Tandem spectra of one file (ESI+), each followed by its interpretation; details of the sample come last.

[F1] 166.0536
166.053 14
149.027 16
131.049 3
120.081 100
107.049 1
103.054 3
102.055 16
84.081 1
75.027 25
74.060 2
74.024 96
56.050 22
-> [M+H]+ of C5H11NO3S, probably Methionine sulfoxide, C[S+]([O-])CCC(N)C(=O)O. Class: Carboxylic acids and derivatives. Confidence 0.87. RT = 37 s.
Peak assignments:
  56.050 C3H6N+
  74.024 C2H4NO2+
  102.055 C4H8NO2+ (piece *CCC(N)C(=O)O)
  149.027 C5H9O3S+
  166.053 precursor
Candidates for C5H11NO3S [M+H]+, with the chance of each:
  Methionine sulfoxide, C[S+]([O-])CCC(N)C(=O)O (0.87)
  something else (0.13)

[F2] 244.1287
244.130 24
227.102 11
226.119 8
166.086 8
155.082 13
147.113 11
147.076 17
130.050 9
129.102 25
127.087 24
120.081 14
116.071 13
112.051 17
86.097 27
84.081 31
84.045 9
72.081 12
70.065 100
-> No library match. No formula scored well. Precursor loses NH3 to 227.102. RT = 38 s

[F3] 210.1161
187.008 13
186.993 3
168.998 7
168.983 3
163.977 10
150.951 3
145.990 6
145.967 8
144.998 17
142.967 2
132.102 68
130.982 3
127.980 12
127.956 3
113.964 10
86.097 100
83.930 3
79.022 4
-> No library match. Candidate ion formulas, none certain: C8H20NO3S+ (score 0.12, explains 34%). RT = 42 s

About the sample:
Organism or sample type: Bacteroides ovatus
MS platform: Q Exactive
Sample metadata: extract: methanol-water 1:1; method: reverse phase C18, positive mode, Q Exactive; medium: PBS 1x enriched with chemical compounds; material: bacterial culture; time: 72 h; setting: anaerobic
Dataset: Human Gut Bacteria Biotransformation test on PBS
